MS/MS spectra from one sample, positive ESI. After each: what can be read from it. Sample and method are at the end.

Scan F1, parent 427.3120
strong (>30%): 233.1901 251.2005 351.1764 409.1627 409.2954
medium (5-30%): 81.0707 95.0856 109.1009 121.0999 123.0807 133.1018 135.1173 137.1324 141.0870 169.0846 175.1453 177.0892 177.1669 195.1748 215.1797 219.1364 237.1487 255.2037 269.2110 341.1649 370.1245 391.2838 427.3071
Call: Small ions: 137.1324 C10H17+, 135.1173 C10H15+, 133.1018 C10H13+, 95.0856 C7H11+, 81.0707 C6H9+. No confident formula. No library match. RT = 563 s

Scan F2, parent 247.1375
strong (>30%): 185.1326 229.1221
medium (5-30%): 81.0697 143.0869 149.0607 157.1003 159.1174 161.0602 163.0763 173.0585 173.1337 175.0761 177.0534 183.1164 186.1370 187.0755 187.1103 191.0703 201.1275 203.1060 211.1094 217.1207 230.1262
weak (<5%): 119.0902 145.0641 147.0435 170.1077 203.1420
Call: Small ions: 81.0697 C6H9+. No confident formula. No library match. RT = 570 s

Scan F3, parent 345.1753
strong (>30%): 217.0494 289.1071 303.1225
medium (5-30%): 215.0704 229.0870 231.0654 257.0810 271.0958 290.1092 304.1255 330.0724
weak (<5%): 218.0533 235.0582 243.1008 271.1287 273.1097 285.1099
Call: Tentative composition C20H25O5+. Estimated probability 0.80. RT = 547 s.
Peaks: 303.1225 = C17H19O5+; 289.1071 = C16H17O5+; 271.0958 = C16H15O4+; 257.0810 = C15H13O4+; 231.0654 = C13H11O4+; 229.0870 = C14H13O3+; 217.0494 = C12H9O4+; 215.0704 = C13H11O3+

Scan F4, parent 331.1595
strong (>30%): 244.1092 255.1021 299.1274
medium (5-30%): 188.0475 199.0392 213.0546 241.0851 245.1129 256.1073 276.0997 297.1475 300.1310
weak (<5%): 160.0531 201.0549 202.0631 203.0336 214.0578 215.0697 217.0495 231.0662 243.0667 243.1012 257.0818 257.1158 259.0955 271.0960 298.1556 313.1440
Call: Tentative composition C19H23O5+. Estimated probability 0.70. RT = 557 s.
Peaks: 299.1274 = C18H19O4+; 255.1021 = C16H15O3+; 241.0851 = C15H13O3+; 215.0697 = C13H11O3+; 213.0546 = C13H9O3+; 199.0392 = C12H7O3+

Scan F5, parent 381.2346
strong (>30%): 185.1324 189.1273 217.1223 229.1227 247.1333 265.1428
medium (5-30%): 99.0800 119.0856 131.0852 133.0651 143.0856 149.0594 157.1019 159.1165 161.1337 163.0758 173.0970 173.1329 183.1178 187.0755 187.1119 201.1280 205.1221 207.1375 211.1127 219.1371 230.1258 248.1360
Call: Small ions: 173.1329 C13H17+, 161.1337 C12H17+, 157.1019 C12H13+, 143.0856 C11H11+, 119.0856 C9H11+. No confident formula. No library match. RT = 571 s

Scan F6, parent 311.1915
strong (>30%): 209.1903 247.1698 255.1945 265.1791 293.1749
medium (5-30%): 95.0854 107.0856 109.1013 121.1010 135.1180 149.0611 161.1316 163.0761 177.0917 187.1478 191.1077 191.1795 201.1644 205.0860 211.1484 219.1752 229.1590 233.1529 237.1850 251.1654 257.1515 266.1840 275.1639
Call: Small ions: 135.1180 C10H15+, 109.1013 C8H13+, 107.0856 C8H11+, 95.0854 C7H11+. No confident formula. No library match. RT = 565 s

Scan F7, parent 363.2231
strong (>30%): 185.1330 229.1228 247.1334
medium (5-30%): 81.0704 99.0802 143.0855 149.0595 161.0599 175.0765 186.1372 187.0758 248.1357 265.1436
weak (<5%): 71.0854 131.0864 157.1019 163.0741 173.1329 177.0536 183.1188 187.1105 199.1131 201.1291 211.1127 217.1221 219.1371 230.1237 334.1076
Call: Small ions: 143.0855 C11H11+, 81.0704 C6H9+. No confident formula. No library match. RT = 571 s

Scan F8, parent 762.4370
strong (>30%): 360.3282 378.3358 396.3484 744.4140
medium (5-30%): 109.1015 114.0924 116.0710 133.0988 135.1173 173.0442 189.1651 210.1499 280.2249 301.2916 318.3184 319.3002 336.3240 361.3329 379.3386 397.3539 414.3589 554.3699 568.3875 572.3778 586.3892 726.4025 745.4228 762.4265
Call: Small ions: 135.1173 C10H15+, 116.0710 C5H10NO2+, 114.0924 C6H12NO+, 109.1015 C8H13+. No confident formula. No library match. RT = 558 s

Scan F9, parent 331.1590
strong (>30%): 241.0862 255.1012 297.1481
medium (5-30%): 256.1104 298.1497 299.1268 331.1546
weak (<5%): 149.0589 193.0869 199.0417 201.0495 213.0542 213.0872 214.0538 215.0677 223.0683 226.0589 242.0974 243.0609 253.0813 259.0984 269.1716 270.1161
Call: Ion C19H23O5+, likely [M+H]+ of C19H22O5; structure open. Likely class: Coumarins and derivatives. Estimated probability 0.88. RT = 543 s.
Peaks: 331.1546 = precursor; 299.1268 = C18H19O4+; 255.1012 = C16H15O3+; 241.0862 = C15H13O3+

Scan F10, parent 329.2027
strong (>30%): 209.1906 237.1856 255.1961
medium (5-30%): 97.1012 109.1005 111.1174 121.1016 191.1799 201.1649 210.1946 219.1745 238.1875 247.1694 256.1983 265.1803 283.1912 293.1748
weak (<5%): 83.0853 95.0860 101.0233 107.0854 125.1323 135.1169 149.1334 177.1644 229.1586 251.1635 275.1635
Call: Small ions: 121.1016 C9H13+, 111.1174 C8H15+, 97.1012 C7H13+. No confident formula. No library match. RT = 565 s

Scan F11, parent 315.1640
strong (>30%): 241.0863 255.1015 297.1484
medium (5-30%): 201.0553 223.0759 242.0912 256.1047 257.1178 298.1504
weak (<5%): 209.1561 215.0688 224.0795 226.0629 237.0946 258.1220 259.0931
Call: Tentative composition C19H23O4+. Estimated probability 0.80. RT = 533 s.
Peaks: 297.1484 = C19H21O3+; 257.1178 = C16H17O3+; 255.1015 = C16H15O3+; 241.0863 = C15H13O3+; 201.0553 = C12H9O3+

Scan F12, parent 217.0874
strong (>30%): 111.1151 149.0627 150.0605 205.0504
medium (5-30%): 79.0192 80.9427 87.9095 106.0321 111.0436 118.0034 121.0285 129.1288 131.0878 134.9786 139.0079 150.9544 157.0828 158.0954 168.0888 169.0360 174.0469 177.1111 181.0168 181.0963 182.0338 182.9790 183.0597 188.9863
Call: Small ions: 79.0192 C5H3O+. No confident formula. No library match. RT = 551 s

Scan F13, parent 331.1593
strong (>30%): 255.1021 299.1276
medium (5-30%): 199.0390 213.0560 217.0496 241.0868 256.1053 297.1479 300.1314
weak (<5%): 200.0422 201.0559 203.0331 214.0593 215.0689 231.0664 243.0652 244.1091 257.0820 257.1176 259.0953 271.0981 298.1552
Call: Tentative composition C19H23O5+. Estimated probability 0.70. RT = 555 s.
Peaks: 299.1276 = C18H19O4+; 255.1021 = C16H15O3+; 241.0868 = C15H13O3+; 217.0496 = C12H9O4+; 213.0560 = C13H9O3+; 201.0559 = C12H9O3+; 199.0390 = C12H7O3+

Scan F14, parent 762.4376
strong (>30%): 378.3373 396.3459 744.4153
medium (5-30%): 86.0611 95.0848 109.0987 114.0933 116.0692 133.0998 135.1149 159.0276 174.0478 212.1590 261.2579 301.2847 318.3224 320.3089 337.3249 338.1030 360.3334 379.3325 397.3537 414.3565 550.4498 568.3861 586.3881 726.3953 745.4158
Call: Small ions: 86.0611 C4H8NO+. No confident formula. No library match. RT = 550 s

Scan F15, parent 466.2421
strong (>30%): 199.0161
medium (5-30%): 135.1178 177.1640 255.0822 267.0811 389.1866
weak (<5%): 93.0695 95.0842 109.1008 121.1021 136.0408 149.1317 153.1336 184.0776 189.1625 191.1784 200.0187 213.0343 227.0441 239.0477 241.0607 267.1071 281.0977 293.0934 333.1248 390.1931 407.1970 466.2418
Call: Tentative composition C25H37ClNO5+. A better scan would help confirm this. Estimated probability 0.69. RT = 556 s.
Peaks: 466.2418 = precursor; 389.1866 = C23H30ClO3+; 199.0161 = C9H8ClO3+; 177.1640 = C13H21+; 149.1317 = C11H17+; 135.1178 = C10H15+
Candidates for C25H33ClO5 [M+NH4]+, with the chance of each: 0.30 CC(=O)Oc1c(Cl)c(C)c(C=O)c(O)c1CC=C(C)CCC1(C)C(C)CCC(=O)C1C; 0.04 CC(=O)OC1CCC(C)C(C)(C=CC(C)=CCc2c(O)c(Cl)c(C)c(C=O)c2O)C1C (in silico); 0.66 none of these

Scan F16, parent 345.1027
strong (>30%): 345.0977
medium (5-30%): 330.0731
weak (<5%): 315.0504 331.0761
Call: Tentative composition C18H17O7+. Estimated probability 0.73. RT = 531 s.
Peaks: 345.0977 = precursor; 315.0504 = C16H11O7+
Candidates for C18H16O7 [M+H]+, with the chance of each: 0.12 Cirsilineol, COc1cc(-c2cc(=O)c3c(O)c(OC)c(OC)cc3o2)ccc1O; 0.07 Eupatorin, COc1ccc(-c2cc(=O)c3c(O)c(OC)c(OC)cc3o2)cc1O; 0.06 Ayanin, COc1cc(O)c2c(=O)c(OC)c(-c3ccc(OC)c(O)c3)oc2c1; 0.04 Eupatilin, COc1ccc(-c2cc(=O)c3c(O)c(OC)c(O)cc3o2)cc1OC; 0.04 Pachypodol, COc1cc(O)c2c(=O)c(OC)c(-c3ccc(O)c(OC)c3)oc2c1; 0.67 none of these

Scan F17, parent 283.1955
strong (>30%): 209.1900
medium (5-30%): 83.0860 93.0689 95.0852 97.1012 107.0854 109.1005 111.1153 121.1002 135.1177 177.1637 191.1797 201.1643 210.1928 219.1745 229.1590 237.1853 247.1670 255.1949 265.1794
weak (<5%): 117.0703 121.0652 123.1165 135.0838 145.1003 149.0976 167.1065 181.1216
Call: Small ions: 135.1177 C10H15+, 107.0854 C8H11+, 97.1012 C7H13+, 83.0860 C6H11+. No confident formula. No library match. RT = 566 s

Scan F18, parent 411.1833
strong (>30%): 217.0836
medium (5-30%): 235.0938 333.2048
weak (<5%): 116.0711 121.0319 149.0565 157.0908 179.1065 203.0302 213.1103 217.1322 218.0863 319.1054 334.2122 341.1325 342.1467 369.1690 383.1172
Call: Tentative composition C22H28NaO6+. A better scan would help confirm this. Estimated probability 0.74. RT = 550 s.
Peaks: 235.0938 = C11H16NaO4+; 217.0836 = C11H14NaO3+

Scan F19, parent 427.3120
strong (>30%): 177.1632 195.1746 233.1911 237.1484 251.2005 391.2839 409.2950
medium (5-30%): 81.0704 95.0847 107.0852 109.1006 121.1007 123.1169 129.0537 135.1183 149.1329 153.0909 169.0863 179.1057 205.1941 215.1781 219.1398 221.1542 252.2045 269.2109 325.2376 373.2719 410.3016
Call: Small ions: 149.1329 C11H17+, 135.1183 C10H15+, 123.1169 C9H15+, 81.0704 C6H9+. No confident formula. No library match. RT = 568 s

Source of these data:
MS platform: Maxis II HD Bruker q-TOF
Sample metadata: material: NIH natural products library plate 15; method: filtering window 2 Da
Data set: Filtering window from 0.5 to 10 Da - NIH natural products plate 15
